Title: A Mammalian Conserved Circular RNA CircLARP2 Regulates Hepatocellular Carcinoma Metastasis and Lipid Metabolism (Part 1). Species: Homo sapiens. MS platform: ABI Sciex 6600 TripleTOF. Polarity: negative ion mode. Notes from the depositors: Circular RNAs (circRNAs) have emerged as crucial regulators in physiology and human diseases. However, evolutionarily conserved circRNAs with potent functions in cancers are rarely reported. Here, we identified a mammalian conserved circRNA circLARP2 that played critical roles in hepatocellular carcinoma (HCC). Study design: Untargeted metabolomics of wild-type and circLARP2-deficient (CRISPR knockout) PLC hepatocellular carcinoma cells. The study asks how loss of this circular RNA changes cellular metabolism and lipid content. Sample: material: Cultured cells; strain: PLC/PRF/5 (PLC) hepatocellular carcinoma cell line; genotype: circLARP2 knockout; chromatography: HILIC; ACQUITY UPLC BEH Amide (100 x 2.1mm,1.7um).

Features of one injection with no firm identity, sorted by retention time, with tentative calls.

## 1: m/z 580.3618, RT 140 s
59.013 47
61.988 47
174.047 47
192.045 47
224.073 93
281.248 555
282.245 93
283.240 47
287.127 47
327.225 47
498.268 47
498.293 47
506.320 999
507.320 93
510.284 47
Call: The ion is C28H55NO9P-.

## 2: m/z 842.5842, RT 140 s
61.988 89
253.222 59
255.236 59
279.234 184 C18H31O2-
281.248 118 C18H33O2-
303.233 59 C20H31O2-
327.225 89
328.233 59
329.242 118
329.252 59
506.317 59
702.508 89 C38H73NO8P- (loss of C8H12O2)
702.538 118 C43H75O5P-•
716.528 59
767.547 59
768.563 999
769.557 89
776.562 812
790.544 118
792.525 159 C45H77O9P-•
792.553 148 C45H79NO8P- (loss of CH6O2)
842.579 118
Call: Ion formula probably C46H85NO10P-. This scan alone may not settle the call. Estimated probability 0.87.

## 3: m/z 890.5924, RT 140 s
255.232 37
281.250 110
303.228 37
327.236 73
329.247 37
422.691 37
746.481 37
768.552 110 C43H79NO8P- (loss of C7H6O2)
768.579 37
773.522 37
790.529 73
792.553 954 C45H79NO8P- (loss of C5H6O2)
793.542 73 C45H78O9P- (loss of C5H7NO)
793.597 73 C50H81O7- (loss of H4NO3P)
805.557 73
816.549 999 C47H79NO8P- (loss of C3H6O2)
817.545 147
817.594 73
831.502 73
866.526 73
866.576 147
890.590 147 C50H85NO10P- (precursor)
Call: Probably PC 40:7, C48H82NO8P, as [M+CH3COO]-. Estimated probability 0.75.

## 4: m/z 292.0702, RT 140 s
124.051 999 C5H6N3O- (loss of C5H9ClO4)
160.060 130 C6H10NO4- (loss of C4H5ClN2O)
Call: Ion formula probably C10H15ClN3O5-. This ion alone may not settle the call. Estimated probability 0.74.

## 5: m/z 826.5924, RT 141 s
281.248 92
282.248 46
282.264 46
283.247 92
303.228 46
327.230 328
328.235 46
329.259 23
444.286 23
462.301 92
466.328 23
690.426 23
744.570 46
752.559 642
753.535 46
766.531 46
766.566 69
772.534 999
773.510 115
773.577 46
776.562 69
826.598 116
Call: Ion formula probably C46H85NO9P-. This scan alone may not settle the call.

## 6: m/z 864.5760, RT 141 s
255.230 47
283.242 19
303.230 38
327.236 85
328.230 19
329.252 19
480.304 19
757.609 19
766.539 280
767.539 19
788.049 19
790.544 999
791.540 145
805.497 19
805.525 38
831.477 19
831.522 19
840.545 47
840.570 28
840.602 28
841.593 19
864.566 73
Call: The ion is C48H83NO10P-. This scan alone may not settle the call.

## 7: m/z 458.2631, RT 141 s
196.032 999
235.135 999 C14H19O3-
Call: The ion is C21H42NNaO6P-. Class: Glycerophospholipids. This ion alone may not settle the call. Estimated probability 0.92.

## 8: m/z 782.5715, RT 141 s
168.040 54
255.234 54 C16H31O2-
279.218 54 C14H31O5-
279.237 162
281.243 215
282.267 54
304.241 54
319.270 54
327.230 108
700.453 54
700.494 162 C38H71NO8P- (loss of C6H10)
730.539 108 C40H77NO8P- (loss of C4H4)
746.435 54
746.527 999 C44H75O7P-•
746.562 159
747.456 54
747.499 108
747.526 215
754.503 267
754.573 789 C43H81NO7P- (loss of CO)
755.542 108 C42H78NO8P-•
782.568 395 C44H81NO8P- (precursor)
Call: Ion formula probably C44H81NO8P-. Estimated probability 0.57. The spectrum may be mixed.
